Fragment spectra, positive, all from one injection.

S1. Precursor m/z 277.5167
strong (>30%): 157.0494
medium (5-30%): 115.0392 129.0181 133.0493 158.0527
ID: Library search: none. Formula: undetermined. tR 574 s.

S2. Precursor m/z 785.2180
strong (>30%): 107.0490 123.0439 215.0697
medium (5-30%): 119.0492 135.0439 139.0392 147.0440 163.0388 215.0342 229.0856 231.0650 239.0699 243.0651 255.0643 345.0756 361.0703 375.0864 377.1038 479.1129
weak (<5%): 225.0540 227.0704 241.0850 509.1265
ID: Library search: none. Formula: undetermined. Small ions: 139.0392 C7H7O3+, 123.0439 C7H7O2+, 107.0490 C7H7O+. tR 577 s.

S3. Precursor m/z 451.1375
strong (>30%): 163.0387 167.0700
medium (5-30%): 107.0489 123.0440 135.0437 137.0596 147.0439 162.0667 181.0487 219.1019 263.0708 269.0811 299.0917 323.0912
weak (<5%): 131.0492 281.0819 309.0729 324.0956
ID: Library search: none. Ranked ion formulas (unconfirmed): C19H24N4O7P+ 0.11. Small ions: 137.0596 C8H9O2+, 123.0440 C7H7O2+, 107.0489 C7H7O+. tR 583 s.

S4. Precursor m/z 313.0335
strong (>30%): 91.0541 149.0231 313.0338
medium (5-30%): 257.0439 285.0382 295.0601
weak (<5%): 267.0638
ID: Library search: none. Ranked ion formulas (unconfirmed): C16H9O7+ 0.58; C11H10ClN4O5+ 0.16. Under C16H9O7+: fragment formulas: 285.0382 C15H9O6+, 257.0439 C14H9O5+, 149.0231 C8H5O3+. Precursor loses CO to 285.0382. tR 584 s.

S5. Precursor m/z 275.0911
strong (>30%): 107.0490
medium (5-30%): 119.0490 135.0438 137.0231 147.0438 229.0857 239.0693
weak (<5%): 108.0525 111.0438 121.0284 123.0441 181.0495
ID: [M+H]+ of C15H14O5; a weak lead is 4,2',4',alpha-Tetrahydroxydihydrochalcone, O=C(c1ccc(O)cc1O)C(O)Cc1ccc(O)cc1 or something close to it. tR 585 s.
Possible structures for C15H14O5 [M+H]+ (probability): 0.35 4,2',4',alpha-Tetrahydroxydihydrochalcone, O=C(c1ccc(O)cc1O)C(O)Cc1ccc(O)cc1; 0.65 something else
Peak formulas, by exact mass: 107.0490 C7H7O+; 111.0438 C6H7O2+; 119.0490 C8H7O+; 121.0284 C7H5O2+; 123.0441 C7H7O2+; 135.0438 C8H7O2+; 137.0231 C7H5O3+; 147.0438 C9H7O2+; 181.0495 C9H9O4+ loss of C6H6O; 229.0857 C14H13O3+ loss of CH2O2; 239.0693 C15H11O3+ loss of 2 H2O

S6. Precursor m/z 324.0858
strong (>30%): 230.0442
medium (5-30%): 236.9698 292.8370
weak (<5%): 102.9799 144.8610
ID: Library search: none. Ranked ion formulas (unconfirmed): C18H14NO5+ 0.18. tR 586 s.

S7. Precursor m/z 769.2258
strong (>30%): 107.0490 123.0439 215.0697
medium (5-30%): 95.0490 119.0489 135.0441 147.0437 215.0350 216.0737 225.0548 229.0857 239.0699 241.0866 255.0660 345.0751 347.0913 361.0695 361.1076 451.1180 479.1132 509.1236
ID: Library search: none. Formula: undetermined. Small ions: 123.0439 C7H7O2+, 107.0490 C7H7O+, 95.0490 C6H7O+. tR 586 s.

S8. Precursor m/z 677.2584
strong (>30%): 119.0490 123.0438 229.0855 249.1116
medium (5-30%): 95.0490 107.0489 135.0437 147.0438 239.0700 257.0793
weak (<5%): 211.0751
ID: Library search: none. Formula: undetermined. Small ions: 123.0438 C7H7O2+, 107.0489 C7H7O+, 95.0490 C6H7O+. tR 587 s.

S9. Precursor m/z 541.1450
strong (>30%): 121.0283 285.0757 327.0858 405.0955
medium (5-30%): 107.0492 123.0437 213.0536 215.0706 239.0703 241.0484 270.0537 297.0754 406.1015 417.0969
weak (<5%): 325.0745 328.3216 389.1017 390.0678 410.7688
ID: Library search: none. Ranked ion formulas (unconfirmed): C26H25N2O11+ 0.38. Small ions: 123.0437 C7H7O2+, 107.0492 C7H7O+. tR 590 s.

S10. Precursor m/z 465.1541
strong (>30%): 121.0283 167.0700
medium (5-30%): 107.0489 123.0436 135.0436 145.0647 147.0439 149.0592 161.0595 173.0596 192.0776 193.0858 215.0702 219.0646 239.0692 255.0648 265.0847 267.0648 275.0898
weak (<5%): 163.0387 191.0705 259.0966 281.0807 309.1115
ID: Ion formula probably C26H25O8+. tR 592 s.
Peak formulas, by exact mass: 107.0489 C7H7O+; 121.0283 C7H5O2+; 123.0436 C7H7O2+; 135.0436 C8H7O2+; 145.0647 C10H9O+; 147.0439 C9H7O2+; 149.0592 C9H9O2+; 161.0595 C10H9O2+; 163.0387 C9H7O3+; 167.0700 C9H11O3+; 173.0596 C11H9O2+; 191.0705 C11H11O3+; 193.0858 C11H13O3+; 215.0702 C13H11O3+; 219.0646 C12H11O4+; 239.0692 C15H11O3+; 255.0648 C15H11O4+; 259.0966 C15H15O4+; 265.0847 C17H13O3+; 267.0648 C16H11O4+; 281.0807 C17H13O4+; 309.1115 C19H17O4+

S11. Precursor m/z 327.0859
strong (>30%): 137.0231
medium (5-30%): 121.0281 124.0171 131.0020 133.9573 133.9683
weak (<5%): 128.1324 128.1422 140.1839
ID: Ion formula probably C18H15O6+. tR 593 s.
Peak formulas, by exact mass: 121.0281 C7H5O2+; 137.0231 C7H5O3+

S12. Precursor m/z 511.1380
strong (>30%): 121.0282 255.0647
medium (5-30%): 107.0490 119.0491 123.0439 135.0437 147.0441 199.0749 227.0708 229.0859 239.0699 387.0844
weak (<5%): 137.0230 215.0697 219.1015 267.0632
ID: Ion formula probably C30H23O8+. tR 594 s.
Peak formulas, by exact mass: 107.0490 C7H7O+; 119.0491 C8H7O+; 121.0282 C7H5O2+; 123.0439 C7H7O2+; 135.0437 C8H7O2+; 137.0230 C7H5O3+; 147.0441 C9H7O2+; 199.0749 C13H11O2+; 215.0697 C13H11O3+; 227.0708 C14H11O3+; 229.0859 C14H13O3+; 239.0699 C15H11O3+; 255.0647 C15H11O4+; 387.0844 C23H15O6+

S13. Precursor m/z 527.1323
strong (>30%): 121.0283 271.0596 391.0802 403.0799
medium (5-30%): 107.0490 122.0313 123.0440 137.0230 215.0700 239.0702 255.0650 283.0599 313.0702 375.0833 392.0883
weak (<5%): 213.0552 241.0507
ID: Ion formula probably C30H23O9+. tR 594 s.
Possible structures for C30H24O10 [M+H-H2O]+ (probability): 0.21 O=C1c2c(O)cc(O)cc2OC(c2ccc(O)cc2)C1c1c(O)cc(O)c2c1OC(c1ccc(O)cc1)C(O)C2; 0.79 something else
Peak formulas, by exact mass: 107.0490 C7H7O+; 121.0283 C7H5O2+; 123.0440 C7H7O2+; 137.0230 C7H5O3+; 213.0552 C13H9O3+; 215.0700 C13H11O3+; 239.0702 C15H11O3+; 255.0650 C15H11O4+; 271.0596 C15H11O5+; 283.0599 C16H11O5+; 313.0702 C17H13O6+; 391.0802 C22H15O7+; 403.0799 C23H15O7+

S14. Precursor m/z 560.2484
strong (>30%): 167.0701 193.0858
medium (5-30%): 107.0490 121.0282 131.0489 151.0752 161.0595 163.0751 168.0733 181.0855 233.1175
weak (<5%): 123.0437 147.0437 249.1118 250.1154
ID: Ion formula probably C29H38NO10+. tR 596 s.
Peak formulas, by exact mass: 107.0490 C7H7O+; 121.0282 C7H5O2+; 123.0437 C7H7O2+; 131.0489 C9H7O+; 147.0437 C9H7O2+; 151.0752 C9H11O2+; 161.0595 C10H9O2+; 163.0751 C10H11O2+; 167.0701 C9H11O3+; 181.0855 C10H13O3+; 193.0858 C11H13O3+; 233.1175 C14H17O3+; 249.1118 C14H17O4+

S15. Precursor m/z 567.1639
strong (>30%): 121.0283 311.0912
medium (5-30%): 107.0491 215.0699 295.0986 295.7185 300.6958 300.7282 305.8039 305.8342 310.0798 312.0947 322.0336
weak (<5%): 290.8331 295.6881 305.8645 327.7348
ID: Ion formula probably C31H28NaO9+. This ion alone may not settle the call. tR 598 s.
Peak formulas, by exact mass: 107.0491 C7H7O+; 121.0283 C7H5O2+; 215.0699 C13H11O3+; 311.0912 C18H15O5+

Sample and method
Organisms in the study include: Aspergillaceae sp., Meruliaceae sp.
Mass spectrometer: Q Exactive Plus
Sample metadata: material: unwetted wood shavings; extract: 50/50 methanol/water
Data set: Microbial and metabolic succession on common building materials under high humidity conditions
Tags: metabolomics, built environment, wood
